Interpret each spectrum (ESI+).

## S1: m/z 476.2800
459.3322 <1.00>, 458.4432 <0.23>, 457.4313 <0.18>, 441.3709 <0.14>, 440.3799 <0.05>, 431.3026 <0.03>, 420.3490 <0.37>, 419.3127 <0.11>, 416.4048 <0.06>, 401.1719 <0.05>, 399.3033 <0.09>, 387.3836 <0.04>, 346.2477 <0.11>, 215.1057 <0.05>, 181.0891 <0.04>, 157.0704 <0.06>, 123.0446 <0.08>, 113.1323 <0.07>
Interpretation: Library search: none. No confident formula. Fragments with one fitting formula: 123.0446 C7H7O2+, 113.1323 C8H17+. RT = 6.8 min

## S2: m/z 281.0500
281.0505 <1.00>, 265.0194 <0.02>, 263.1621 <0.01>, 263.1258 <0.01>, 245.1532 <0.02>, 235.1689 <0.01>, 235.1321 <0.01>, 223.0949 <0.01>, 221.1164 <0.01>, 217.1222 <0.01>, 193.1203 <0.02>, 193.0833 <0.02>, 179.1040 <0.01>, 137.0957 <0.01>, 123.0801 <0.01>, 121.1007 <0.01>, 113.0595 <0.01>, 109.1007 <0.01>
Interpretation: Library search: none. No confident formula. RT = 16.1 min

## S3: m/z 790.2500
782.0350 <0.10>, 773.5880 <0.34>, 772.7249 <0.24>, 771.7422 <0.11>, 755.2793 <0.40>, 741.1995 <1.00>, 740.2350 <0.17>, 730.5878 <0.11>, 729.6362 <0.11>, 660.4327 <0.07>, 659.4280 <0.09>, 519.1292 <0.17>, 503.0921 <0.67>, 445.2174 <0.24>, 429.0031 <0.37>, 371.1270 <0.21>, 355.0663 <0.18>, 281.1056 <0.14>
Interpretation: Reads as siloxane background ion. A better scan would help confirm this. RT = 17.4 min

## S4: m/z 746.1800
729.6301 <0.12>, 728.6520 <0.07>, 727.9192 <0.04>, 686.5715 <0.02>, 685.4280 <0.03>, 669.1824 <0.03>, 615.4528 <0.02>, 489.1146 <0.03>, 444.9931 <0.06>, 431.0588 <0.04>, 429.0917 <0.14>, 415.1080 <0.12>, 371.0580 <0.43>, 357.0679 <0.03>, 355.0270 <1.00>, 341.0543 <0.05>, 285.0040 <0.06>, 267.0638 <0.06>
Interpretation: Reads as siloxane background ion. A better scan would help confirm this. RT = 17.5 min

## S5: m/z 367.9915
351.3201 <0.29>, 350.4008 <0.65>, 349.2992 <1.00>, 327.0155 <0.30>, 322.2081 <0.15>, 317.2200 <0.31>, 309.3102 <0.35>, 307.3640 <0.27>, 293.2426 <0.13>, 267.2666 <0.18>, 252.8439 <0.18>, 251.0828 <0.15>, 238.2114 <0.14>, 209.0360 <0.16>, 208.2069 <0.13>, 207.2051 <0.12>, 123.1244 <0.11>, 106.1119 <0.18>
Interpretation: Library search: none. No confident formula. RT = 18.7 min

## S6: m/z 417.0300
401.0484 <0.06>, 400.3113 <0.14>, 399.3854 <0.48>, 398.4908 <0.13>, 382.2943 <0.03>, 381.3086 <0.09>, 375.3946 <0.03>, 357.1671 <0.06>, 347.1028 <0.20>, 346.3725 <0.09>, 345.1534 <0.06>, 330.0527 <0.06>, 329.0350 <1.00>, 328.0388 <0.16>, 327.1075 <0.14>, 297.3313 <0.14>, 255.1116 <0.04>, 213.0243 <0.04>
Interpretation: Reads as inorganic or metal-containing ion. A better scan would help confirm this. RT = 18.8 min

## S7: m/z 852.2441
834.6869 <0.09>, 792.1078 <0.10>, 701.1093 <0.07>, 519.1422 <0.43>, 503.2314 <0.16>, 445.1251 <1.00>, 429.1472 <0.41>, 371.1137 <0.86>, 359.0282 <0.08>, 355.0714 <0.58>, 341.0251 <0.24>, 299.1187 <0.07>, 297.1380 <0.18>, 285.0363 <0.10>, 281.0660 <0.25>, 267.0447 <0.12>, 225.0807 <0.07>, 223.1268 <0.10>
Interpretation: Reads as siloxane background ion. A better scan would help confirm this. RT = 19.0 min

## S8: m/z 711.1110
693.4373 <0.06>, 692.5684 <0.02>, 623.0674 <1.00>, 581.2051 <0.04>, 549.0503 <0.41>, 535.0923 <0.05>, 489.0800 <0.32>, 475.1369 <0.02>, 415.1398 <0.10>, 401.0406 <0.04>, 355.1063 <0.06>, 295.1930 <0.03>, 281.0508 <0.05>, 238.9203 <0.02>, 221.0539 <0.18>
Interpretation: Reads as siloxane background ion. A better scan would help confirm this. RT = 20.0 min

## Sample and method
Mass spectrometer: LTQ Velos ETD
Run type: blank
Method: LC-MS/MS lipidomics, positive mode
Study: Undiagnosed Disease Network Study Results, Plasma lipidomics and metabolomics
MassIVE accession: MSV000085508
